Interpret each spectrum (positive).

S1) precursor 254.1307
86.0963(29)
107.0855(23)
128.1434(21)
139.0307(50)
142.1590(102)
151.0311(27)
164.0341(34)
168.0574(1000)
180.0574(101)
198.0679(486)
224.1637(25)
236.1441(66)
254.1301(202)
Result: Mass differences fit C4H8 to 198.0679. By mass alone: 142.1590 C9H20N+. Ranked ion formulas (unconfirmed): C14H21ClNO+ 0.28. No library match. Observed at 352 s.

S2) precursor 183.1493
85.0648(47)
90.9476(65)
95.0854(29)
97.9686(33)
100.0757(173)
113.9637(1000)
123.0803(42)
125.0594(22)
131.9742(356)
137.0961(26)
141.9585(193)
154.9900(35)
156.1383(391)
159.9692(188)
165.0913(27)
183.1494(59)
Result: Tentative composition C10H19N2O+. This spectrum alone may not be enough to confirm it. Some main peaks are unassigned, so the spectrum may be mixed. Observed at 352 s.

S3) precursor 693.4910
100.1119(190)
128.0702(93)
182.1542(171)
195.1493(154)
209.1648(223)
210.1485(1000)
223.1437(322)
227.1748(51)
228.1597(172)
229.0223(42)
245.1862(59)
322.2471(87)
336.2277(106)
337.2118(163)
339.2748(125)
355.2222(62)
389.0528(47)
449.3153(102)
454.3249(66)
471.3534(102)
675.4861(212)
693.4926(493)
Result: By mass alone: 128.0702 C6H10NO2+, 100.1119 C6H14N+. No confident formula. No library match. Observed at 353 s.

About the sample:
Source given for the study: environmental samples
Mass spectrometer: Q Exactive
Study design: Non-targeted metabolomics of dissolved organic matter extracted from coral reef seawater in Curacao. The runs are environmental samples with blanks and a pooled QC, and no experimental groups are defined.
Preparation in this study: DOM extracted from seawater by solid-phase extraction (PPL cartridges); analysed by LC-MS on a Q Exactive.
Sample: setting: coral reef; extract: solid-phase extraction (PPL); method: Q Exactive LC-MS; material: coral reef seawater dissolved organic matter
Data set: DOM - Curacao Coral Reef
Tags: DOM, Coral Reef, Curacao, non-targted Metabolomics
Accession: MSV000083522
